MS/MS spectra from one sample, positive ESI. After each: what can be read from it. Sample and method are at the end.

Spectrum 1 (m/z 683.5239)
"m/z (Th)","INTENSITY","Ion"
"80.0547","64",""
"102.0676","94",""
"117.0911","72","C6H13O2+"
"124.0808","79",""
"146.0939","69",""
"168.1070","67",""
"216.1385","162","C14H18NO+"
"218.1547","51","C14H20NO+"
"234.1489","148","C14H20NO2+"
"244.1333","260","C15H18NO2+"
"262.1436","204","C15H20NO3+"
"272.1282","71","C16H18NO3+"
"280.1538","138","C15H22NO4+"
"290.1385","197","C16H20NO4+"
"308.1488","1000","C16H22NO5+"
"309.1520","192",""
"326.1591","71","C16H24NO6+"
"364.2122","70","C20H30NO5+"
Which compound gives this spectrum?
Best ion formula, uncertain: C38H71N2O8+. Confidence 0.58. Retention 6.1 min.

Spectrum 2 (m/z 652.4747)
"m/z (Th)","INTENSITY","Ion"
"117.0337","36",""
"145.0286","248","C9H5O2+"
"177.0548","1000","C10H9O3+"
"178.0582","120",""
"617.4453","32",""
What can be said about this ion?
[M+NH4]+ of C37H62O8; a weak lead is COc1cc(C=CC(=O)OCCCCCCCCCCCCCCCCCCCCCCCC(=O)OCC(O)CO)ccc1O or something close to it. Likely class: Cinnamic acids and derivatives. Confidence 0.51. Retention 6.1 min.
Candidates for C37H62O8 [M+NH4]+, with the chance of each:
COc1cc(C=CC(=O)OCCCCCCCCCCCCCCCCCCCCCCCC(=O)OCC(O)CO)ccc1O 0.30
COc1cc(C=CC(=O)OCC(O)COC(=O)CCCCCCCCCCCCCCCCCCCCCCCO)ccc1O (in silico) 0.09
not listed 0.61

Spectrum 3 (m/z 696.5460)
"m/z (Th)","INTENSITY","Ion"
"80.0554","61",""
"81.0708","54","C6H9+"
"87.0443","52","C4H7O2+"
"89.0598","49",""
"94.0653","51","C6H8N+"
"95.0855","58","C7H11+"
"102.0677","78",""
"117.0911","78","C6H13O2+"
"119.0856","88","C9H11+"
"124.0807","83",""
"146.0939","65",""
"250.2529","48","C17H32N+"
"262.2527","1000","C18H32N+"
"263.2564","211",""
"280.2626","61","C18H34NO+"
"516.4780","124","C34H62NO2+"
"517.4796","76","C38H61+"
"518.4909","65",""
What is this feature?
Tentatively the lipid HexCer 34:3;O2 (C40H73NO8, [M+H]+). Confidence 0.52. Retention 6.4 min.

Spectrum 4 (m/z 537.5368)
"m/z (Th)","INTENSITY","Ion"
"177.0547","77",""
"178.0605","35",""
"281.2948","317","C18H37N2+"
"282.2494","42",""
"282.2783","1000","C18H36NO+"
"283.2816","242",""
"299.3051","198","C18H39N2O+"
"300.3131","46",""
"537.5345","47","C34H69N2O2+ precursor"
What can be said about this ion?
[M+H]+ of C34H68N2O2; a weak lead is N-[2-(hexadecanoylamino)ethyl]hexadecanamide, CCCCCCCCCCCCCCCC(=O)NCCNC(=O)CCCCCCCCCCCCCCC or something close to it. Confidence 0.68. Retention 6.1 min.
Candidates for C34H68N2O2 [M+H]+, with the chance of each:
N-[2-(hexadecanoylamino)ethyl]hexadecanamide, CCCCCCCCCCCCCCCC(=O)NCCNC(=O)CCCCCCCCCCCCCCC 0.68
not listed 0.32

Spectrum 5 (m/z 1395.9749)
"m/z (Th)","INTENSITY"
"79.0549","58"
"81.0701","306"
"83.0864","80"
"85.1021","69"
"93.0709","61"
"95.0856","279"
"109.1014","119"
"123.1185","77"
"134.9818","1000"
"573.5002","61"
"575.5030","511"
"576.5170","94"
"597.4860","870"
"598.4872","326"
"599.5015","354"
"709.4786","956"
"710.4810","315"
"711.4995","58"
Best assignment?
The ion is C76H142NaO16P2+. Another ion of the same compound would help confirm this. Much of the strong signal is not assigned to this ion. Retention 6.2 min.

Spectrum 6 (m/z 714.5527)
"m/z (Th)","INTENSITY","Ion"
"79.0544","32",""
"81.0700","49","C6H9+"
"93.0699","42","C7H9+"
"94.0651","59","C6H8N+"
"95.0855","51","C7H11+"
"107.0855","35",""
"119.0855","36",""
"121.1012","51","C9H13+"
"135.1167","33",""
"245.2262","36",""
"250.2528","81","C17H32N+"
"262.2527","1000","C18H32N+"
"263.2562","211",""
"272.2582","32",""
"280.2629","70","C18H34NO+"
"516.4776","100","C34H62NO2+"
"517.4805","44",""
"534.4880","55","C34H64NO3+"
Best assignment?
Tentatively the lipid HexCer 34:2;O3 (C40H75NO9, [M+H]+). Confidence 0.65. Retention 6.3 min.

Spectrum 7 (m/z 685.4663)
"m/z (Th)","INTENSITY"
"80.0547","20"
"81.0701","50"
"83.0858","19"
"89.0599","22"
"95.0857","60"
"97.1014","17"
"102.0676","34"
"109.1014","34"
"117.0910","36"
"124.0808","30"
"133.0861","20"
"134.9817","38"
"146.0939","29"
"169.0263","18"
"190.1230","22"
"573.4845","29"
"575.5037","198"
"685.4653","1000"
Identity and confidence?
Low-mass fragments fit 133.0861 C6H13O3+, 117.0910 C6H13O2+, 109.1014 C8H13+, 97.1014 C7H13+, 95.0857 C7H11+, 89.0599 C4H9O2+, 83.0858 C6H11+, 81.0701 C6H9+. No formula scored well. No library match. Retention 6.4 min.

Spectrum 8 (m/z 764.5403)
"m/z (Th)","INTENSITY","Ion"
"81.0701","520","C6H9+"
"87.0450","345","C4H7O2+"
"89.0607","309",""
"95.0856","626","C7H11+"
"101.0710","591",""
"102.0676","374",""
"109.1012","376","C8H13+"
"117.0911","544","C6H13O2+"
"120.9675","267",""
"124.0820","301",""
"133.0861","398",""
"134.9816","357",""
"146.0957","332",""
"303.2120","306","C23H27+"
"305.1550","374","C21H21O2+"
"345.2175","543","C18H34O4P+"
"575.5029","1000","C37H67O4+"
"576.5082","427",""
What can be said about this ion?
Best ion formula, uncertain: C40H79NO10P+. A better scan would help confirm this. Confidence 0.60. Retention 6.2 min.

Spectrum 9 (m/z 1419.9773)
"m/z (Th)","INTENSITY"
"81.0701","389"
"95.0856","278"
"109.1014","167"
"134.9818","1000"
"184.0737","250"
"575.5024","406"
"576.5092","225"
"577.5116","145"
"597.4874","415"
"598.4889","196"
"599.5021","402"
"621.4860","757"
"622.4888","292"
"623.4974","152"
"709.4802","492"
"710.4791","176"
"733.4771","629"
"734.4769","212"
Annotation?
Low-mass fragments fit 109.1014 C8H13+, 95.0856 C7H11+, 81.0701 C6H9+. No formula scored well. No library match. Retention 6.2 min.

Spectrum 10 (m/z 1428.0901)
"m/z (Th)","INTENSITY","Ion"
"81.0700","62","C6H9+"
"91.0581","73",""
"95.0865","48","C7H11+"
"167.0556","56","C5H11O6+"
"239.0948","75",""
"250.2530","69","C17H32N+"
"262.2274","54",""
"262.2527","1000","C18H32N+"
"263.2565","234",""
"280.2631","60","C18H34NO+"
"299.0610","66",""
"516.4778","229","C34H62NO2+"
"517.4809","118","C31H65O5+"
"518.4909","56",""
"534.4885","232",""
"535.4904","90",""
"696.5416","152",""
"697.5449","62",""
Which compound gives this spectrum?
Tentatively the lipid HexCer 34:2;O3 (C40H75NO9, [2M+H]+). Another ion of the same compound would help confirm this. Confidence 0.84. Retention 6.3 min.

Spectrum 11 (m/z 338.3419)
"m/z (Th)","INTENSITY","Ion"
"81.0701","345","C6H9+"
"83.0857","581","C6H11+"
"85.1013","164","C6H13+"
"95.0856","451","C7H11+"
"97.0649","190","C6H9O+"
"97.1013","617","C7H13+"
"100.0757","196","C5H10NO+"
"107.0856","163","C8H11+"
"109.1013","255","C8H13+"
"111.1168","277","C8H15+"
"114.0914","198","C6H12NO+"
"121.1013","257","C9H13+"
"123.1168","158","C9H15+"
"135.1169","311","C10H15+"
"149.1325","216","C11H17+"
"303.3041","312","C22H39+ (loss of H2O + NH3)"
"321.3149","404","C22H41O+ (loss of NH3)"
"338.3416","1000","C22H44NO+ precursor"
Annotation?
Likely formula C22H43NO ([M+H]+, ion C22H44NO+). Confidence 0.98. Retention 6.2 min.

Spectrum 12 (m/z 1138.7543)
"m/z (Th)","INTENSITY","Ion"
"83.0493","111","C5H7O+"
"107.0492","255","C7H7O+"
"149.0599","145","C9H9O2+"
"163.1119","563","C11H15O+"
"205.1256","164",""
"219.1746","1000","C15H23O+"
"220.1780","150",""
"415.1765","121","C23H27O7+"
"563.2278","749",""
"564.2322","247",""
"619.2905","356",""
"620.2925","138",""
"675.3527","344","C40H51O9+"
"676.3566","133",""
"729.2896","212","C41H45O12+"
"730.2936","87",""
"731.4161","267","C44H59O9+"
"732.4194","148",""
What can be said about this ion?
Best ion formula, uncertain: C69H104NO12+. Confidence 0.55. Retention 6.3 min.
Candidates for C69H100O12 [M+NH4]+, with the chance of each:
CC(C)(C)c1cc(CCC(=O)OC(OC(=O)CCc2cc(C(C)(C)C)c(O)c(C(C)(C)C)c2)(OC(=O)CCc2cc(C(C)(C)C)c(O)c(C(C)(C)C)c2)OC(=O)CCc2cc(C(C)(C)C)c(O)c(C(C)(C)C)c2)cc(C(C)(C)C)c1O 0.11
CC(C)(C)c1cc(CCC(=O)OCC(COC(=O)CCc2cc(C(C)(C)C)c(O)c(C(C)(C)C)c2)(COC(=O)CCc2cc(C(C)(C)C)c(O)c(C(C)(C)C)c2)COC(=O)CCc2cc(C(C)(C)C)c(O)c(C(C)(C)C)c2)ccc1O 0.09
not listed 0.80

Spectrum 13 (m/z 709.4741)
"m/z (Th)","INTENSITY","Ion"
"79.0544","57","C6H7+"
"81.0701","265","C6H9+"
"83.0857","84","C6H11+"
"93.0700","69","C7H9+"
"95.0856","260","C7H11+"
"109.1013","135","C8H13+"
"117.0910","54","C6H13O2+"
"123.1168","75","C9H15+"
"124.0809","51",""
"134.9818","1000","CH5NaO4P+"
"308.1490","88",""
"495.2668","58",""
"575.5051","143","C37H67O4+"
"576.5068","75",""
"597.4857","604",""
"598.4897","295",""
"599.5024","311","C37H68NaO4+"
"709.4781","214","C38H71NaO8P+ precursor"
Annotation?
Likely formula C38H71O8P ([M+Na]+, ion C38H71NaO8P+). Confidence 0.92. Retention 6.1 min.
Candidates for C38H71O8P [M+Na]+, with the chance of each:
CCCCCC=CCC=CCCCCCCCC(=O)OC(COC(=O)CCCCCCCCCCCCCCC)COP(=O)(O)OC 0.30
CCCC=CCC=CCCCCCCCC(=O)OC(COC(=O)CCCCCCCCCCCCCCCCC)COP(=O)(O)OC 0.07
not listed 0.63

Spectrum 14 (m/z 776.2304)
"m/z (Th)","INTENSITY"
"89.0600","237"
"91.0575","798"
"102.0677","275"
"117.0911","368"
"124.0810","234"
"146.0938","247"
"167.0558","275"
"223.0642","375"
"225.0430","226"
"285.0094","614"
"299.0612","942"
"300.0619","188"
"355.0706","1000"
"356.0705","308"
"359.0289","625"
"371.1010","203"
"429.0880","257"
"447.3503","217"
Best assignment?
Likely siloxane background ion. Confidence 0.95. Retention 6.4 min.

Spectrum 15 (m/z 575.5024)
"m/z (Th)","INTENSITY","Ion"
"79.0545","113","C6H7+"
"81.0701","691","C6H9+"
"83.0857","247","C6H11+"
"85.1013","194","C6H13+"
"93.0700","154","C7H9+"
"95.0856","757","C7H11+"
"97.1013","144","C7H13+"
"107.0855","123","C8H11+"
"109.1013","375","C8H13+"
"119.0856","112","C9H11+"
"121.1012","122","C9H13+"
"123.1168","212","C9H15+"
"133.1012","73","C10H13+"
"135.1171","84","C10H15+"
"239.2369","116","C16H31O+"
"263.2368","82","C18H31O+"
"447.3459","101","C28H47O4+"
"575.5035","1000","C37H67O4+ precursor"
Best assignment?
Best ion formula, uncertain: C37H67O4+. The call may need more than this one scan. Confidence 0.55. Retention 6.3 min.

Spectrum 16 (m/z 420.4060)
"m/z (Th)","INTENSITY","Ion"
"85.1019","156","C6H13+"
"89.0598","1000",""
"107.0709","68","C4H11O3+"
"133.0859","243",""
"151.0965","694","C6H15O4+"
"151.9908","32",""
"163.1882","30",""
"195.1254","178",""
"216.8860","36",""
"221.0200","41",""
"403.3849","65",""
"404.7761","40",""
What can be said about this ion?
[M+NH4]+ of C24H50O4; a weak lead is 2-[2-(2-octadecoxyethoxy)ethoxy]ethanol, CCCCCCCCCCCCCCCCCCOCCOCCOCCO or something close to it. Confidence 0.64. Retention 6.3 min.
Candidates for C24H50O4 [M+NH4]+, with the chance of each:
2-[2-(2-octadecoxyethoxy)ethoxy]ethanol, CCCCCCCCCCCCCCCCCCOCCOCCOCCO 0.64
CC(C)CCCCCCCCCCCCCCCOCCOCCOCCO (in silico) 0.03
not listed 0.33

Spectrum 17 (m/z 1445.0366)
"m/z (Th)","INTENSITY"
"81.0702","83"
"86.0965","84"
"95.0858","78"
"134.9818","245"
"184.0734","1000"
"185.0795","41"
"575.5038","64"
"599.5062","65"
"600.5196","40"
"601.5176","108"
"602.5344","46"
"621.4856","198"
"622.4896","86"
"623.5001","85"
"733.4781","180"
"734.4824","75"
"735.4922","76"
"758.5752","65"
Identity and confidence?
Low-mass fragments fit 95.0858 C7H11+, 86.0965 C5H12N+, 81.0702 C6H9+. No formula scored well. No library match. Retention 6.2 min.

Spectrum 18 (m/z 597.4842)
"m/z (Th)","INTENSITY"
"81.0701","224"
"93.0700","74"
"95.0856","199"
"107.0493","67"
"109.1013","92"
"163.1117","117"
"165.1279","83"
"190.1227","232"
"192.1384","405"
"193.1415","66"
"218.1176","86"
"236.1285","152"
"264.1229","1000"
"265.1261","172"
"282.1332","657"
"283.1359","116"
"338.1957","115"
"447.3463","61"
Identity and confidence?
Low-mass fragments fit 165.1279 C11H17O+, 109.1013 C8H13+, 107.0493 C7H7O+, 95.0856 C7H11+, 93.0700 C7H9+, 81.0701 C6H9+. No formula scored well. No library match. Retention 6.2 min.

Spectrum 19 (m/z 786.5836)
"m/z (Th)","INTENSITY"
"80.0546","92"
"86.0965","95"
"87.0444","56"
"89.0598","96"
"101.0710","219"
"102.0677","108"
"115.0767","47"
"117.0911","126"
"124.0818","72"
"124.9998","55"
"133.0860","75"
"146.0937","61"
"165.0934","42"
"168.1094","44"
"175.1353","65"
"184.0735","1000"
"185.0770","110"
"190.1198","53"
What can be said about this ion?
Low-mass fragments fit 133.0860 C6H13O3+, 117.0911 C6H13O2+, 101.0710 C4H9N2O+, 89.0598 C4H9O2+, 87.0444 C4H7O2+, 86.0965 C5H12N+. No formula scored well. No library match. Retention 6.3 min.

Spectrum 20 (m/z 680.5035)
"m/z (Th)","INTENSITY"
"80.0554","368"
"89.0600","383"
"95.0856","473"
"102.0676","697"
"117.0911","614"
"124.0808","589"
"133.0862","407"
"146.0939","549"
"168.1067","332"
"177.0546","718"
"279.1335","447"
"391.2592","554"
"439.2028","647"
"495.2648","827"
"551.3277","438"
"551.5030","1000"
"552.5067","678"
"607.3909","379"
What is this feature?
Low-mass fragments fit 133.0862 C6H13O3+, 117.0911 C6H13O2+, 95.0856 C7H11+, 89.0600 C4H9O2+. No formula scored well. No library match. Retention 6.3 min.

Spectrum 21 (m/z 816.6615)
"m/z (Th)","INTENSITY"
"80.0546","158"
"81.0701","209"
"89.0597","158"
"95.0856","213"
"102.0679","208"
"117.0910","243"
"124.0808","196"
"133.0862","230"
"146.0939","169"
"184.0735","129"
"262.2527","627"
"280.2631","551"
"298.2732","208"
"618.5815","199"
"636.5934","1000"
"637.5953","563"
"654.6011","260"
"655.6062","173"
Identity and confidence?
Low-mass fragments fit 133.0862 C6H13O3+, 117.0910 C6H13O2+, 95.0856 C7H11+, 89.0597 C4H9O2+, 81.0701 C6H9+. No formula scored well. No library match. Retention 6.1 min.

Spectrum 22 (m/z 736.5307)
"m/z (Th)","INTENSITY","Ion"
"80.0546","33",""
"81.0702","26","C6H9+"
"87.0443","25","C4H7O2+"
"89.0598","26",""
"95.0857","34","C7H11+"
"102.0676","61",""
"117.0911","46","C6H13O2+"
"124.0808","48",""
"133.0861","26",""
"134.9818","165",""
"146.0938","28","C8H13NNa+"
"168.1068","32",""
"175.1330","21","C9H19O3+"
"236.1496","54","C10H22NO5+"
"623.5011","63",""
"624.5045","67","C33H70NO9+"
"625.5119","41",""
"736.5323","1000","C40H75NNaO9+ precursor"
Best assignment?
Best ion formula, uncertain: C40H75NNaO9+. Likely class: Sphingolipids. A better scan would help confirm this. Confidence 0.85. Retention 6.3 min.

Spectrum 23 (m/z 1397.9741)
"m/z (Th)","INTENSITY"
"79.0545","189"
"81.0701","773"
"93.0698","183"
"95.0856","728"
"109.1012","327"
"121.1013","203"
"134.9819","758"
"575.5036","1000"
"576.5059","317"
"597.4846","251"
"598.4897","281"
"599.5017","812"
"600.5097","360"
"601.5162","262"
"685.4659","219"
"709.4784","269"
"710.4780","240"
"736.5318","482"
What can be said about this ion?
Low-mass fragments fit 121.1013 C9H13+, 109.1012 C8H13+, 95.0856 C7H11+, 93.0698 C7H9+, 81.0701 C6H9+, 79.0545 C6H7+. No formula scored well. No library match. Retention 6.4 min.

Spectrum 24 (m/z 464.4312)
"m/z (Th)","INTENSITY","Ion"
"83.0863","44","C6H11+"
"85.1021","185","C6H13+"
"89.0598","1000",""
"90.0639","41",""
"95.0865","32",""
"97.1022","47","C7H13+"
"107.0714","34",""
"133.0876","452",""
"151.0991","37",""
"177.1151","101",""
"195.1259","263",""
"239.1519","49",""
"447.4022","184",""
"448.4142","40",""
What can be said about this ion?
Likely formula C26H54O5 ([M+NH4]+, ion C26H58NO5+). A better scan would help confirm this. Confidence 0.87. Retention 6.3 min.
Candidates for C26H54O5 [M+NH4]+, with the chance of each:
2-[2-[2-(2-octadecoxyethoxy)ethoxy]ethoxy]ethanol, CCCCCCCCCCCCCCCCCCOCCOCCOCCOCCO 0.28
not listed 0.72

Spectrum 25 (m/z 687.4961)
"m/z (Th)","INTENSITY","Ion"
"80.0546","135",""
"81.0701","366","C6H9+"
"83.0857","133","C6H11+"
"85.1012","120","C6H13+"
"89.0598","120",""
"95.0856","443","C7H11+"
"102.0676","217",""
"109.1013","227","C8H13+"
"117.0909","222","C6H13O2+"
"123.1168","119","C9H15+"
"124.0807","192",""
"133.0859","127",""
"146.0939","140",""
"168.1072","111",""
"169.0284","125",""
"575.5035","1000","C37H67O4+"
"576.5072","456",""
"577.5123","141",""
Best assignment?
Likely formula C38H71O8P ([M+H]+, ion C38H72O8P+). Confidence 0.85. Retention 6.3 min.
Candidates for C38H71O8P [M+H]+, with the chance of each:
CCCCCC=CCC=CCCCCCCCC(=O)OC(COC(=O)CCCCCCCCCCCCCCC)COP(=O)(O)OC 0.21
CCCCCCCC=CCCCCCCCC(=O)OCC(COP(=O)(O)OC)OC(=O)CCCCCCCC=CCCCCCCC 0.05
not listed 0.74

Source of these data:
Species: Zea mays
Instrument: Q-Exactive
Study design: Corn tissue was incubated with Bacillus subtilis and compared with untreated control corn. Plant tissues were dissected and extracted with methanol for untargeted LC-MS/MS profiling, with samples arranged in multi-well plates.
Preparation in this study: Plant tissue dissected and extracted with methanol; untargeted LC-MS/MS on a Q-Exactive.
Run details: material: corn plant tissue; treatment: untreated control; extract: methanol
Study: Corn-Bacillus Interaction V
Accession: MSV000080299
